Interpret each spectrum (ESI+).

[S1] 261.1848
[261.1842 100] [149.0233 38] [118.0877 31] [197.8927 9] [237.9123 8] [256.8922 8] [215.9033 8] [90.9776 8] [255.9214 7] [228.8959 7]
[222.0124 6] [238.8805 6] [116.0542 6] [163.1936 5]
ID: Best ion formula, uncertain: C17H25O2+. A better scan would help confirm this. Eluted at 0.1 min.

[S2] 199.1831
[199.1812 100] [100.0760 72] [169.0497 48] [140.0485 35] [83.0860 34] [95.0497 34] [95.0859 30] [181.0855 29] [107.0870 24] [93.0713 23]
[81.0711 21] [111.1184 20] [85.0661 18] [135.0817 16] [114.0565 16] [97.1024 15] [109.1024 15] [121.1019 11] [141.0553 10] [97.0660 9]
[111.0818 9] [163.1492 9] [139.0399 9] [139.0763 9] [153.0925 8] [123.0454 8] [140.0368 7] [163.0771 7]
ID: No formula scored well. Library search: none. Eluted at 0.2 min.

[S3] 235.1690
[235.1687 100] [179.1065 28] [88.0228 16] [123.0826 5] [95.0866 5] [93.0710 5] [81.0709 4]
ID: Tentatively 3,5-Ditert-butyl-4-hydroxybenzaldehyde, CC(C)(C)c1cc(C=O)cc(C(C)(C)C)c1O (C15H22O2, [M+H]+). Eluted at 0.2 min.

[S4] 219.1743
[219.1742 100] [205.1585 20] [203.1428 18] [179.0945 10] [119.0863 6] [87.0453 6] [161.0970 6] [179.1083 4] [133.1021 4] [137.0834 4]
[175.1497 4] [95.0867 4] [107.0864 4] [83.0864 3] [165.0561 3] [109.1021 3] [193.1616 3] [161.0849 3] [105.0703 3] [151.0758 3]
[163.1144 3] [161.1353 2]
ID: Best ion formula, uncertain: C15H23O+. Confidence 0.88. Eluted at 0.2 min.
Possible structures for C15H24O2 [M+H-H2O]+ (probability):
  3,5-Di-tert-butyl-4-hydroxybenzyl alcohol, CC(C)(C)c1cc(CO)cc(C(C)(C)C)c1O (0.48)
  2,6-di-tert-butyl-4-methoxyphenol, COc1cc(C(C)(C)C)c(O)c(C(C)(C)C)c1 (0.07)
  2,5-Di-tert-butyl-4-methoxyphenol, COc1cc(C(C)(C)C)c(O)cc1C(C)(C)C (0.03)
  something else (0.42)
Peak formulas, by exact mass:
  83.0864: C6H11+
  105.0703: C8H9+
  107.0864: C8H11+
  109.1021: C8H13+
  119.0863: C9H11+
  161.0970: C11H13O+ (C4H10 lost)
  203.1428: C14H19O+ (CH4 lost)
  205.1585: C14H21O+ (CH2 lost)
  219.1742: C15H23O+ precursor

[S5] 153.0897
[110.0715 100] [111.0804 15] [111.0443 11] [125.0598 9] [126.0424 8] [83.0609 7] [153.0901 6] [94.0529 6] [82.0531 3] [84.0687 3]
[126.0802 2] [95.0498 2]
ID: C9H13O2+; most likely C9H12O2 as [M+H]+. No structure assigned. Eluted at 0.3 min.

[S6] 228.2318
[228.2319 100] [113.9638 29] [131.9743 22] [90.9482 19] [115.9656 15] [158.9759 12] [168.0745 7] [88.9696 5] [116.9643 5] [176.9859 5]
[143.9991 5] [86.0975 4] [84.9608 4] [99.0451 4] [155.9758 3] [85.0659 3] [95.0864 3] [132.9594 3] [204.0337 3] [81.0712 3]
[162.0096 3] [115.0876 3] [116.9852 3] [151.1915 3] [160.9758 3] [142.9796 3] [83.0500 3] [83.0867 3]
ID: Best ion formula, uncertain: C14H30NO+. A better scan would help confirm this. Eluted at 0.5 min.

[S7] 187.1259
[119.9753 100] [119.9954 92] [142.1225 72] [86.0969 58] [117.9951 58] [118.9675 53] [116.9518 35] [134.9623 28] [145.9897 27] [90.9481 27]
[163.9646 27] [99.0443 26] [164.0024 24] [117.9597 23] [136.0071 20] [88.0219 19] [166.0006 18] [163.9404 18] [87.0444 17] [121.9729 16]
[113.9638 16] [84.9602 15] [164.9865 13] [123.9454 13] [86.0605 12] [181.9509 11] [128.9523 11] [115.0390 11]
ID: Best ion formula, uncertain: C9H19N2S+. A better scan would help confirm this. Much of the strong signal is not assigned to this ion. Eluted at 0.5 min.

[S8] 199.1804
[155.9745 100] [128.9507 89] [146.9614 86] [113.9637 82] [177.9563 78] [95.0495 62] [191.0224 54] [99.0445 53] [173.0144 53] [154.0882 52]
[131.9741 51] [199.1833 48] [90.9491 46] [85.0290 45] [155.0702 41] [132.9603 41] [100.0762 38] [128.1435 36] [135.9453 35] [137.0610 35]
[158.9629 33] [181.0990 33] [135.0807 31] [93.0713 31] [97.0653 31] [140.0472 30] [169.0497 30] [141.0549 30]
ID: Best ion formula, uncertain: C11H23N2O+. This ion alone may not settle the call. Much of the strong signal is not assigned to this ion. Eluted at 0.5 min.

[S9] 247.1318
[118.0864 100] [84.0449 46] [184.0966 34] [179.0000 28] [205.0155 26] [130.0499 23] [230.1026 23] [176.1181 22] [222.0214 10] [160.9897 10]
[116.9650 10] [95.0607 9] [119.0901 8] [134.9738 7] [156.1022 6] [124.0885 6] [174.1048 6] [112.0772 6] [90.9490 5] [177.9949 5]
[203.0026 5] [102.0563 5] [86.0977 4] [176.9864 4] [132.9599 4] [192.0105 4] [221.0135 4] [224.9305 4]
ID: Small ions: 95.0607 C5H7N2+, 84.0449 C4H6NO+. No formula scored well. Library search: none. Eluted at 0.5 min.

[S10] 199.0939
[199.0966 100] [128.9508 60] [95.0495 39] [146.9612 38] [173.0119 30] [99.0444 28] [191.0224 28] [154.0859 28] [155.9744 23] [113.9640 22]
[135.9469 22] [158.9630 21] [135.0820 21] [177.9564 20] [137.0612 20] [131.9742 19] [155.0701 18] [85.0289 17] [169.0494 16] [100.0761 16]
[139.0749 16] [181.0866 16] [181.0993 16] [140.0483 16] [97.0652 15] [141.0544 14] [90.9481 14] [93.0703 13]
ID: Small ions: 155.0701 C8H11O3+, 141.0544 C7H9O3+. No formula scored well. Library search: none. Eluted at 0.5 min.

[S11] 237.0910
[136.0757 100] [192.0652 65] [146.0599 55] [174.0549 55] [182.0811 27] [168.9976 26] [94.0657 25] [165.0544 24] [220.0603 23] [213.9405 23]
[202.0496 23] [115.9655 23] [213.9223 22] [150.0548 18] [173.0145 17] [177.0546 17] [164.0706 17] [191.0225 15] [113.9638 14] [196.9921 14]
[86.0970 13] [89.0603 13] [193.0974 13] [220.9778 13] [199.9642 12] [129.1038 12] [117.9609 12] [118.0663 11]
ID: Small ions: 94.0657 C6H8N+, 89.0603 C4H9O2+, 86.0970 C5H12N+. No formula scored well. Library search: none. Eluted at 0.5 min.

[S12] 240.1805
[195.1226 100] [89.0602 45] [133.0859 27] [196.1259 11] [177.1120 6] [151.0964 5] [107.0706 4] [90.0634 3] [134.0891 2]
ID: Likely 3,6,9,12-Tetraoxatetradecan-1-ol, CCOCCOCCOCCOCCO (C10H22O5, [M+NH4]+). Likely class: Organooxygen compounds. Confidence 0.73. Eluted at 0.5 min.
Possible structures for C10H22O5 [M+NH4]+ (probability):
  3,6,9,12-Tetraoxatetradecan-1-ol, CCOCCOCCOCCOCCO (0.73)
  something else (0.27)
Peak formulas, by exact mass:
  89.0602: C4H9O2+
  107.0706: C4H11O3+ from *OCCOCCO
  151.0964: C6H15O4+ from *OCCOCCOCCO
  177.1120: C8H17O4+ (C2H9NO lost)
  195.1226: C8H19O5+ (C2H7N lost)

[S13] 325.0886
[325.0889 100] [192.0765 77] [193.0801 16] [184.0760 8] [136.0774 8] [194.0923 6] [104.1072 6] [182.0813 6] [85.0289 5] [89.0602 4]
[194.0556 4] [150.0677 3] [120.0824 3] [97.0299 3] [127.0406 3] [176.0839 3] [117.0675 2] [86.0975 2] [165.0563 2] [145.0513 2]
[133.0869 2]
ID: Best ion formula, uncertain: C13H18NaO8+. A better scan would help confirm this. Confidence 0.84. Eluted at 0.6 min.
Peak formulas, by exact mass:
  85.0289: C4H5O2+
  89.0602: C4H9O2+
  325.0889: C13H18NaO8+ precursor

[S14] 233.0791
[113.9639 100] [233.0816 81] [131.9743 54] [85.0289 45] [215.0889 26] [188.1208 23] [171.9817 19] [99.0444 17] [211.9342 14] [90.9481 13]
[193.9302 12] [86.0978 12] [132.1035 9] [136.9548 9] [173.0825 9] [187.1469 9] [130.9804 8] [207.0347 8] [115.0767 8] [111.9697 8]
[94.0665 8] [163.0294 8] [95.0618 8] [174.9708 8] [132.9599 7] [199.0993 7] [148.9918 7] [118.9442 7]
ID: Small ions: 99.0444 C5H7O2+, 85.0289 C4H5O2+. No formula scored well. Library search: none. Eluted at 0.6 min.

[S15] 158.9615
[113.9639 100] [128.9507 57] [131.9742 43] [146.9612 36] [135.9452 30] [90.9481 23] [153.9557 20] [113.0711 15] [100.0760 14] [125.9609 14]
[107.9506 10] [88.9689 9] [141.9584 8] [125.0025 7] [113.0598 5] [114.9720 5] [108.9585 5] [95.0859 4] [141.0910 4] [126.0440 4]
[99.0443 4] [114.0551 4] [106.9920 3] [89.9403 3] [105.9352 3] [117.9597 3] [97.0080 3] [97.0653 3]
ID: Likely inorganic or metal-containing ion. Confidence 0.80. Eluted at 0.6 min.

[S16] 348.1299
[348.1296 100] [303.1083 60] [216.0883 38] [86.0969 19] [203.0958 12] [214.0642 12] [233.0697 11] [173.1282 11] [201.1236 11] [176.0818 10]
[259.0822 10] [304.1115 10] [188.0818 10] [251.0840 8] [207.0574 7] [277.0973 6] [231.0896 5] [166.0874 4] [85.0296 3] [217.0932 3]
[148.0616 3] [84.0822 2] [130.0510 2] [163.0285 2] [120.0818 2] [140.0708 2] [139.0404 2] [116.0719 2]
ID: Likely Kinetin Riboside, OCC1OC(n2cnc3c(NCc4ccco4)ncnc32)C(O)C1O or a close isomer (C15H17N5O5, [M+H]+). Confidence 0.89. Eluted at 0.6 min.
Possible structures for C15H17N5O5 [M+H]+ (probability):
  Kinetin Riboside, OCC1OC(n2cnc3c(NCc4ccco4)ncnc32)C(O)C1O (0.47)
  CC#Cc1nc(N)c2c(C(N)=O)cn(C3OC(CO)C(O)C3O)c2n1 (0.06)
  something else (0.47)
Peak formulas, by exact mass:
  86.0969: C5H12N+
  148.0616: C6H6N5+
  176.0818: C9H10N3O+
  188.0818: C10H10N3O+
  216.0883: C10H10N5O+
  233.0697: C13H7N5+•
  259.0822: C12H11N4O3+ (C3H7NO2 lost)
  303.1083: C14H15N4O4+ (CH3NO lost)
  348.1296: C15H18N5O5+ precursor

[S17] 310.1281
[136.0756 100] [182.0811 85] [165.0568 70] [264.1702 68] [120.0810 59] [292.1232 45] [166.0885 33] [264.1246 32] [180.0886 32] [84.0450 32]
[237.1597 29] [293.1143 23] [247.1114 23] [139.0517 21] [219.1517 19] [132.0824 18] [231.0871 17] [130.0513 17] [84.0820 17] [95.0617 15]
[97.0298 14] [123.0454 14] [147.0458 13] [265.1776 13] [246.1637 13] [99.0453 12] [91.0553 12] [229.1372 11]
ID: The ion is C15H20NO6+. A better scan would help confirm this. Eluted at 0.6 min.

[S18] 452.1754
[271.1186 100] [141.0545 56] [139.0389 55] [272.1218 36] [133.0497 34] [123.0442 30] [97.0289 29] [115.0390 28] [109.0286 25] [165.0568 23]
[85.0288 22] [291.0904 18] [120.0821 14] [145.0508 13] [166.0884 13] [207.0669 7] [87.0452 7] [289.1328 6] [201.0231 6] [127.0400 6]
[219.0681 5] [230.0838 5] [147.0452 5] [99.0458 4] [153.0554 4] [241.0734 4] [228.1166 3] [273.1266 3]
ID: Best ion formula, uncertain: C18H30NO12+. Confidence 0.87. Eluted at 0.6 min.
Peak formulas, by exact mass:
  85.0288: C4H5O2+
  97.0289: C5H5O2+
  109.0286: C6H5O2+
  115.0390: C5H7O3+
  123.0442: C7H7O2+
  127.0400: C6H7O3+
  133.0497: C5H9O4+
  139.0389: C7H7O3+
  141.0545: C7H9O3+
  165.0568: C12H7N+•
  271.1186: C13H19O6+

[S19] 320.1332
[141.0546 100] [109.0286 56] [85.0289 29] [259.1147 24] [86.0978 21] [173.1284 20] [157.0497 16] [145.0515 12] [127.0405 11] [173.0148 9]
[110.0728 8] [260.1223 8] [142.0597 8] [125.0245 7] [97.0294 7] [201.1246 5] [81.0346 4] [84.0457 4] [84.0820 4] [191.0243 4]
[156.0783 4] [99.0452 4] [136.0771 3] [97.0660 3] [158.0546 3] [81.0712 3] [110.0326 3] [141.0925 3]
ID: C13H22NO8+; most likely C13H18O8 as [M+NH4]+. No structure assigned. A better scan would help confirm this. Confidence 0.91. Eluted at 0.6 min.
Peak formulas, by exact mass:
  85.0289: C4H5O2+
  97.0294: C5H5O2+
  109.0286: C6H5O2+
  141.0546: C7H9O3+
  157.0497: C7H9O4+

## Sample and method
Listed for the study as a whole: Homo sapiens, environmental samples
MS platform: Orbitrap (Q-Exactive)
Preparation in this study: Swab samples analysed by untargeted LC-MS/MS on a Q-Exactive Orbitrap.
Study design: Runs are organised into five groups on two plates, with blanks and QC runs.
Material: swab
